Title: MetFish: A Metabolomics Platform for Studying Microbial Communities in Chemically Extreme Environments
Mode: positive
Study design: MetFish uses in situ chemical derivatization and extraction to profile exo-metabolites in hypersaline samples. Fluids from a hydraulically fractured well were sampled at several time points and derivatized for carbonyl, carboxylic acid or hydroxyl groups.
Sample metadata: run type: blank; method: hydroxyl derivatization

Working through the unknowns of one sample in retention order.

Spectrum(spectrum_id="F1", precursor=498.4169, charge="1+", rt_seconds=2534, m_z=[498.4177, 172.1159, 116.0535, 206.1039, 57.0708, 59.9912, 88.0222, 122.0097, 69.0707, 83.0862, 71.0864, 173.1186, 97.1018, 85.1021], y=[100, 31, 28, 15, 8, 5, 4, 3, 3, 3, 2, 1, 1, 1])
Fragments with one fitting formula: 83.0862 C6H11+, 71.0864 C5H11+, 69.0707 C5H9+, 57.0708 C4H9+. Tentative formulas, best first: C30H60NS2+ (94% of fragment height). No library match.

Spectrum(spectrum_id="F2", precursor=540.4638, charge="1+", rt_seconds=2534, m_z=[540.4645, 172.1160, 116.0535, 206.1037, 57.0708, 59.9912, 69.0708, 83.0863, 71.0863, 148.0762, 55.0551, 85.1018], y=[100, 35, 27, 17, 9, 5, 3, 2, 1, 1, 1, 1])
Fragments with one fitting formula: 83.0863 C6H11+, 69.0708 C5H9+, 57.0708 C4H9+. Formula: undetermined. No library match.

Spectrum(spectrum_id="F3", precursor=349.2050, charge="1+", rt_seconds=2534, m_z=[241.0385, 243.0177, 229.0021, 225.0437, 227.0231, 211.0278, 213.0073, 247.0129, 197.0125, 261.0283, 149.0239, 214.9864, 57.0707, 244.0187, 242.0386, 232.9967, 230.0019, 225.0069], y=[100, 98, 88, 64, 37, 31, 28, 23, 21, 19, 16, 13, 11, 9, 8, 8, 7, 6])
Fragments with one fitting formula: 57.0707 C4H9+. Formula: undetermined. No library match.

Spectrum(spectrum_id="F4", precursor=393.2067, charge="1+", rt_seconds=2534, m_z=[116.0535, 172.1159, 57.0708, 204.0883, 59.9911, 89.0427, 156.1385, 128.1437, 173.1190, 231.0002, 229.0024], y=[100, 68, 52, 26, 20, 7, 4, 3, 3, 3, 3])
Main product ions: 204.0883 C9H18NS2+, 172.1159 C9H18NS+, 116.0535 C5H10NS+, 89.0427 C4H9S+, 59.9911 CH2NS+, 57.0708 C4H9+. C18H37N2OS3+; most likely C18H36N2OS3 as [M+H]+. No structure assigned.
Candidates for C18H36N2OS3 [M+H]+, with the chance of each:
- CCCCN(CCCC)C(=O)SSC(=S)N(CCCC)CCCC (in silico) 0.16
- CCCCN(CCCC)C(=S)S(=O)C(=S)N(CCCC)CCCC (in silico) 0.03
- other 0.81

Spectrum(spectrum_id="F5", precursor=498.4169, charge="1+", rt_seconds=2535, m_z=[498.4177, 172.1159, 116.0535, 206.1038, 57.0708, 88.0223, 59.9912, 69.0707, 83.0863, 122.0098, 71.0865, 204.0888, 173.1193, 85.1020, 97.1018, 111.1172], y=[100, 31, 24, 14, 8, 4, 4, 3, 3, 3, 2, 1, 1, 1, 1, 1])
Fragments with one fitting formula: 83.0863 C6H11+, 69.0707 C5H9+, 57.0708 C4H9+. Tentative formulas, best first: C30H60NS2+ (97% of fragment height). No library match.

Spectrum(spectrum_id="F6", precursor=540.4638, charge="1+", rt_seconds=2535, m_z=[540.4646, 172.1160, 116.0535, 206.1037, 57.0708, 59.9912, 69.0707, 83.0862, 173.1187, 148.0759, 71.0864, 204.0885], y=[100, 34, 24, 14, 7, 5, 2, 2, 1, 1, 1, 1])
Fragments with one fitting formula: 83.0862 C6H11+, 69.0707 C5H9+, 57.0708 C4H9+. Formula: undetermined. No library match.

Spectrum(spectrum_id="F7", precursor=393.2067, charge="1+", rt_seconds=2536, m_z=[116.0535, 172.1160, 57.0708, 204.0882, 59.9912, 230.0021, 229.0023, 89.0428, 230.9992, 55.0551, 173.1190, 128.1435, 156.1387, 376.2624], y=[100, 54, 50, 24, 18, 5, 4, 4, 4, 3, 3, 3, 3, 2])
Main product ions: 204.0882 C9H18NS2+, 172.1160 C9H18NS+, 116.0535 C5H10NS+, 57.0708 C4H9+. C18H37N2OS3+; most likely C18H36N2OS3 as [M+H]+. No structure assigned.
Candidates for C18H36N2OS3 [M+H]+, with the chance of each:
- CCCCN(CCCC)C(=O)SSC(=S)N(CCCC)CCCC (in silico) 0.16
- CCCCN(CCCC)C(=S)S(=O)C(=S)N(CCCC)CCCC (in silico) 0.03
- other 0.81

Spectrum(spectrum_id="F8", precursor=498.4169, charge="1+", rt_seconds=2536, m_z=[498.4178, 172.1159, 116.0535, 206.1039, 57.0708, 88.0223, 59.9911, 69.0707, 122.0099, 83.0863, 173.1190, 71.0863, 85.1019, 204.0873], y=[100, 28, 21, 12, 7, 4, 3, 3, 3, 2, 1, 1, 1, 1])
Fragments with one fitting formula: 83.0863 C6H11+, 69.0707 C5H9+, 57.0708 C4H9+. Tentative formulas, best first: C30H60NS2+ (93% of fragment height). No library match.
